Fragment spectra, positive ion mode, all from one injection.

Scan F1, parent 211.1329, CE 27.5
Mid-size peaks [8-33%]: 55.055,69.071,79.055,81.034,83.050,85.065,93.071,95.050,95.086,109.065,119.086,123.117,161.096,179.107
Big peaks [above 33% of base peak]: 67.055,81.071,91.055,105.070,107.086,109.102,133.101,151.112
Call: Ion C12H19O3+, likely [M+H]+ of C12H18O3; structure open. Estimated probability 0.82.
Peak assignments: m/z 179.107 C11H15O2+ | m/z 161.096 C11H13O+ | m/z 151.112 C10H15O+ | m/z 133.101 C10H13+ | m/z 123.117 C9H15+ | m/z 119.086 C9H11+ | m/z 109.102 C8H13+ | m/z 109.065 C7H9O+ | m/z 107.086 C8H11+ | m/z 105.070 C8H9+ | m/z 95.086 C7H11+ | m/z 95.050 C6H7O+ | m/z 93.071 C7H9+ | m/z 91.055 C7H7+ | m/z 85.065 C5H9O+ | m/z 83.050 C5H7O+ | m/z 81.071 C6H9+ | m/z 81.034 C5H5O+ | m/z 79.055 C6H7+ | m/z 69.071 C5H9+ | m/z 67.055 C5H7+ | m/z 55.055 C4H7+

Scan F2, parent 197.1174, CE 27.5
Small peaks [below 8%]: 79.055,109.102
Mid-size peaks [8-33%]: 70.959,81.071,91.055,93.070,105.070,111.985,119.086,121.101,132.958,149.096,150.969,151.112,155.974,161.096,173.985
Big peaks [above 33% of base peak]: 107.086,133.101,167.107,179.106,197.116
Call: Losses from the precursor: H2O to 179.106, CH2O to 167.107, CH2O2 to 151.112, CH2O2 + H2O to 133.101. By mass alone: 151.112 C10H15O+, 149.096 C10H13O+, 133.101 C10H13+, 121.101 C9H13+, 119.086 C9H11+, 109.102 C8H13+, 107.086 C8H11+, 105.070 C8H9+, 93.070 C7H9+, 91.055 C7H7+, 81.071 C6H9+, 79.055 C6H7+. Possible markers: 91.055 (benzyl or tropylium). No confident formula. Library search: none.

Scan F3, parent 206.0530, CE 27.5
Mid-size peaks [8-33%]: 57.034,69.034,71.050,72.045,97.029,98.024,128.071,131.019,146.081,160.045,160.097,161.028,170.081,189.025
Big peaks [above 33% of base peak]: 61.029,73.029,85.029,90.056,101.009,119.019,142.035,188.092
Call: By mass alone: 98.024 C4H4NO2+, 97.029 C5H5O2+, 90.056 C3H8NO2+, 85.029 C4H5O2+, 71.050 C4H7O+. No confident formula. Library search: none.

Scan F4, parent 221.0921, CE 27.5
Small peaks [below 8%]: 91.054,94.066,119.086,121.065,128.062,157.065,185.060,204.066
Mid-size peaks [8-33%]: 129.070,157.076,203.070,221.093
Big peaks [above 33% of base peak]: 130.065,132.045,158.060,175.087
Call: [M+H]+ of C11H12N2O3; best candidate, uncertain: Oxindolylalanine, NC(CC1C(=O)Nc2ccccc21)C(=O)O. Estimated probability 0.62.
Ranked candidates for C11H12N2O3 [M+H]+: Oxindolylalanine, NC(CC1C(=O)Nc2ccccc21)C(=O)O (0.62) | O=C(O)C1CC2c3ccccc3NOC2N1 (0.04) | 2-(3-amino-2-oxo-3,4-dihydro-1H-quinolin-4-yl)acetic acid, NC1C(=O)Nc2ccccc2C1CC(=O)O (0.04) | O=C(O)C1CC2(O)c3ccccc3NC2N1 (0.03) | something else (0.27)
Peak assignments: m/z 221.093 precursor | m/z 204.066 C11H10NO3+ | m/z 175.087 C10H11N2O+ | m/z 158.060 C10H8NO+ | m/z 157.076 C10H9N2+ | m/z 132.045 C8H6NO+ | m/z 130.065 C9H8N+ | m/z 129.070 C10H9+

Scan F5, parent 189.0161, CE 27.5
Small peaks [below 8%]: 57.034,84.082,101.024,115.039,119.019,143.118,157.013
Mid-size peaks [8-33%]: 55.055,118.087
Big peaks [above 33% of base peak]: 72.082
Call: By mass alone: 101.024 C4H5O3+. No confident formula. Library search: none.

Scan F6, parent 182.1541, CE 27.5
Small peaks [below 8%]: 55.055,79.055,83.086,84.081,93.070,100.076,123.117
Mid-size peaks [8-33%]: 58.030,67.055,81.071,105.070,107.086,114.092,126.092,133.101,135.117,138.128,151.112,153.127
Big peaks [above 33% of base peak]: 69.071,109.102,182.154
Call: Ion C11H20NO+, likely [M+H]+ of C11H19NO; structure open. Estimated probability 0.84.
Peak assignments: m/z 182.154 precursor | m/z 153.127 C10H17O+ | m/z 151.112 C10H15O+ | m/z 138.128 C9H16N+ | m/z 135.117 C10H15+ | m/z 133.101 C10H13+ | m/z 126.092 C7H12NO+ | m/z 123.117 C9H15+ | m/z 114.092 C6H12NO+ | m/z 109.102 C8H13+ | m/z 107.086 C8H11+ | m/z 105.070 C8H9+ | m/z 100.076 C5H10NO+ | m/z 93.070 C7H9+ | m/z 84.081 C5H10N+ | m/z 83.086 C6H11+ | m/z 81.071 C6H9+ | m/z 79.055 C6H7+ | m/z 69.071 C5H9+ | m/z 67.055 C5H7+ | m/z 58.030 C2H4NO+ | m/z 55.055 C4H7+

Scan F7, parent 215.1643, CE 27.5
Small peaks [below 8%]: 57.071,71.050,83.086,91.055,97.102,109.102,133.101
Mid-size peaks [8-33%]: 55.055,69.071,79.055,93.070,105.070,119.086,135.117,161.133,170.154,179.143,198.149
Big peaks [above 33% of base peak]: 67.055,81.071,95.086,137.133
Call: Ion C12H23O3+, likely [M+H]+ of C12H22O3; structure open. Estimated probability 0.92.
Peak assignments: m/z 179.143 C12H19O+ | m/z 161.133 C12H17+ | m/z 137.133 C10H17+ | m/z 135.117 C10H15+ | m/z 133.101 C10H13+ | m/z 119.086 C9H11+ | m/z 109.102 C8H13+ | m/z 105.070 C8H9+ | m/z 97.102 C7H13+ | m/z 95.086 C7H11+ | m/z 93.070 C7H9+ | m/z 91.055 C7H7+ | m/z 83.086 C6H11+ | m/z 81.071 C6H9+ | m/z 79.055 C6H7+ | m/z 71.050 C4H7O+ | m/z 69.071 C5H9+ | m/z 67.055 C5H7+ | m/z 57.071 C4H9+ | m/z 55.055 C4H7+

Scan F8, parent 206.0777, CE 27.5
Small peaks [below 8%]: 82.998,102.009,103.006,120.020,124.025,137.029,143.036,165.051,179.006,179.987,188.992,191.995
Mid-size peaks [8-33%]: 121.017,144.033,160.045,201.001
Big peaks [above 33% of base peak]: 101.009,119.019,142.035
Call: Reads as magnesium adduct ion (MgC8H12N3O2+). Estimated probability 0.63.

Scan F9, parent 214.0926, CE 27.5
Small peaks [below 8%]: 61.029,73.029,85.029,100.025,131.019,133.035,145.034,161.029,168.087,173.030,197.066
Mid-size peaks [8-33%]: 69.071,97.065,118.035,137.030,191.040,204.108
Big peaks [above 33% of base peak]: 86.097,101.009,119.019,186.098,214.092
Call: Losses from the precursor: CO to 186.098. No confident formula. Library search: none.

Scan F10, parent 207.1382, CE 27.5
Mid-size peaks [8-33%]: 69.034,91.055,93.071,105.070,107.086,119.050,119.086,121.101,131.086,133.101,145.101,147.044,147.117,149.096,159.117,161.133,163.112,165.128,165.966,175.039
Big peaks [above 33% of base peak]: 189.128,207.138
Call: Ion C13H19O2+, likely [M+H]+ of C13H18O2; structure open. Estimated probability 0.72.
Ranked candidates for C13H18O2 [M+H]+: CC1=CCC2(O1)C(C)=CC(=O)CC2(C)C (0.05) | 4-Oxo-b-ionone, CC(=O)C=CC1=C(C)C(=O)CCC1(C)C (0.05) | 3,5,5-trimethyl-4-[(E)-3-oxobut-1-enyl]cyclohex-2-en-1-one, CC(=O)C=CC1C(C)=CC(=O)CC1(C)C (0.05) | C=C1C=CCC(C)(C)C1(O)C=CC(C)=O (0.03) | something else (0.82)
Peak assignments: m/z 207.138 precursor | m/z 189.128 C13H17O+ | m/z 165.128 C11H17O+ | m/z 163.112 C11H15O+ | m/z 161.133 C12H17+ | m/z 159.117 C12H15+ | m/z 149.096 C10H13O+ | m/z 147.117 C11H15+ | m/z 145.101 C11H13+ | m/z 133.101 C10H13+ | m/z 131.086 C10H11+ | m/z 121.101 C9H13+ | m/z 119.086 C9H11+ | m/z 119.050 C8H7O+ | m/z 107.086 C8H11+ | m/z 105.070 C8H9+ | m/z 93.071 C7H9+ | m/z 91.055 C7H7+ | m/z 69.034 C4H5O+

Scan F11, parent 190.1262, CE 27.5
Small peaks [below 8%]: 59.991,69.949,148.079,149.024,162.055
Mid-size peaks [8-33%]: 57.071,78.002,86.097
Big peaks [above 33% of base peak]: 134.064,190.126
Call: Ion C9H20NOS+, likely [M+H]+ of C9H19NOS; structure open. Estimated probability 0.86.
Peak assignments: m/z 190.126 precursor | m/z 148.079 C6H14NOS+ | m/z 134.064 C5H12NOS+ | m/z 86.097 C5H12N+ | m/z 78.002 CH4NOS+ | m/z 59.991 CH2NS+ | m/z 57.071 C4H9+

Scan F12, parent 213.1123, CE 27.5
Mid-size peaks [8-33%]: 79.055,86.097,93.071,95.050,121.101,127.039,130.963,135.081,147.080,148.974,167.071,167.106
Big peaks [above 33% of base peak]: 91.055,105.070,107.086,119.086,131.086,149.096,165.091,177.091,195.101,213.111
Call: Losses from the precursor: H2O to 195.101, 2 H2O to 177.091, C2H6O to 167.071, CH2O2 + H2O to 149.096. By mass alone: 149.096 C10H13O+, 147.080 C10H11O+, 135.081 C9H11O+, 127.039 C6H7O3+, 121.101 C9H13+, 119.086 C9H11+, 107.086 C8H11+, 105.070 C8H9+, 95.050 C6H7O+, 93.071 C7H9+, 91.055 C7H7+, 79.055 C6H7+. Possible markers: 91.055 (benzyl or tropylium). No confident formula. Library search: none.

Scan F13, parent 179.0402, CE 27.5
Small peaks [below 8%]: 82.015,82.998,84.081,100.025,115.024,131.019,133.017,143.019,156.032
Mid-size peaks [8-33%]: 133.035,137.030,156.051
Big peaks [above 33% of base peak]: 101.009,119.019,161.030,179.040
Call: Losses from the precursor: H2O to 161.030, C2H2O to 137.030, CH2O2 to 133.035, C2H4O2 to 119.019. No confident formula. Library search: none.

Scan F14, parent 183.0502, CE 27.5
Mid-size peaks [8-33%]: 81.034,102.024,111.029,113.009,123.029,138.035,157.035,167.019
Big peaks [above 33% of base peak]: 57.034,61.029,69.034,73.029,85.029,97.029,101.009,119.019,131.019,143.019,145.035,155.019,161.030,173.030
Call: Losses from the precursor: C2H4 to 155.019, C2H4O2 to 123.029. No confident formula. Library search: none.

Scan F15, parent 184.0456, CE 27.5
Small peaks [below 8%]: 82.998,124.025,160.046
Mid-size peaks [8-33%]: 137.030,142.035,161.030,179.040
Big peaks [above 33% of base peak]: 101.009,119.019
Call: Reads as magnesium adduct ion (MgC6H10NO4+). Estimated probability 0.63.

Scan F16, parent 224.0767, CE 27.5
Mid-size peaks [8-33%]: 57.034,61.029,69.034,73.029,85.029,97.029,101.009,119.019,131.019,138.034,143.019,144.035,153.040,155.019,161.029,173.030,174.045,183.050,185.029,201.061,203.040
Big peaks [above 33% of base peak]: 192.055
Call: By mass alone: 85.029 C4H5O2+, 73.029 C3H5O2+. No confident formula. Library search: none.

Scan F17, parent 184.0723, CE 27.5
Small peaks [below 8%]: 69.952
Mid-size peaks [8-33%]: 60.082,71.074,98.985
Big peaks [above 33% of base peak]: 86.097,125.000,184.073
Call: Losses from the precursor: C3H9N to 125.000. By mass alone: 86.097 C5H12N+. No confident formula. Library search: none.

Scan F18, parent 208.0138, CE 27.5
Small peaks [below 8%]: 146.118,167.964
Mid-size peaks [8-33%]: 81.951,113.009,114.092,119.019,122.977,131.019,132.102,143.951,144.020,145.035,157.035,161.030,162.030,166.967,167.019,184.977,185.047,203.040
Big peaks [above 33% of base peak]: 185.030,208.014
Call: No confident formula. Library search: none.

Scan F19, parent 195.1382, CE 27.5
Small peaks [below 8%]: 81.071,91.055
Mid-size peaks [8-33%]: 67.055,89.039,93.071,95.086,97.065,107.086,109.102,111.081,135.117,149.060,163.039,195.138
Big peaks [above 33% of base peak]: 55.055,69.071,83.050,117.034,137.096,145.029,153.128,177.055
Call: Ion C12H19O2+, likely [M+H]+ of C12H18O2; structure open. Estimated probability 0.80.
Peak assignments: m/z 195.138 precursor | m/z 153.128 C10H17O+ | m/z 137.096 C9H13O+ | m/z 135.117 C10H15+ | m/z 111.081 C7H11O+ | m/z 109.102 C8H13+ | m/z 107.086 C8H11+ | m/z 97.065 C6H9O+ | m/z 95.086 C7H11+ | m/z 93.071 C7H9+ | m/z 91.055 C7H7+ | m/z 89.039 C7H5+ | m/z 83.050 C5H7O+ | m/z 81.071 C6H9+ | m/z 69.071 C5H9+ | m/z 67.055 C5H7+ | m/z 55.055 C4H7+

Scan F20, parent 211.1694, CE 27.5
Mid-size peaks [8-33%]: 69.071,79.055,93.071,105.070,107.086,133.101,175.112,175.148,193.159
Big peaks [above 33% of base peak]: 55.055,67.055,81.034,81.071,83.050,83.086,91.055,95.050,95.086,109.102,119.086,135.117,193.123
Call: Ion C13H23O2+, likely [M+H]+ of C13H22O2; structure open. Estimated probability 0.79.
Peak assignments: m/z 193.159 C13H21O+ | m/z 175.148 C13H19+ | m/z 135.117 C10H15+ | m/z 133.101 C10H13+ | m/z 109.102 C8H13+ | m/z 107.086 C8H11+ | m/z 105.070 C8H9+ | m/z 95.086 C7H11+ | m/z 95.050 C6H7O+ | m/z 93.071 C7H9+ | m/z 91.055 C7H7+ | m/z 83.086 C6H11+ | m/z 83.050 C5H7O+ | m/z 81.071 C6H9+ | m/z 81.034 C5H5O+ | m/z 79.055 C6H7+ | m/z 69.071 C5H9+ | m/z 67.055 C5H7+ | m/z 55.055 C4H7+

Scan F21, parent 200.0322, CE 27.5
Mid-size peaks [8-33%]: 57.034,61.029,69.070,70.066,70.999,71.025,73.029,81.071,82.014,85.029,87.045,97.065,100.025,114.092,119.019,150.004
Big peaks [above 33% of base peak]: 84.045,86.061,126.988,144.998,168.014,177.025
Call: By mass alone: 87.045 C4H7O2+, 86.061 C4H8NO+, 85.029 C4H5O2+. No confident formula. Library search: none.

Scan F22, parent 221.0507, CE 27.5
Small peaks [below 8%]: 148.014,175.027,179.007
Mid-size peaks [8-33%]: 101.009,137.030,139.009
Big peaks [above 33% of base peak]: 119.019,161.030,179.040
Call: Losses from the precursor: C2H2O to 179.040, C2H4O2 to 161.030. No confident formula. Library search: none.

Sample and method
Organism listed for the study: Canna indica
Instrument: Q Exactive
Dataset: Reference metabolome of Canna indica, several tissues, redundant spectra removed
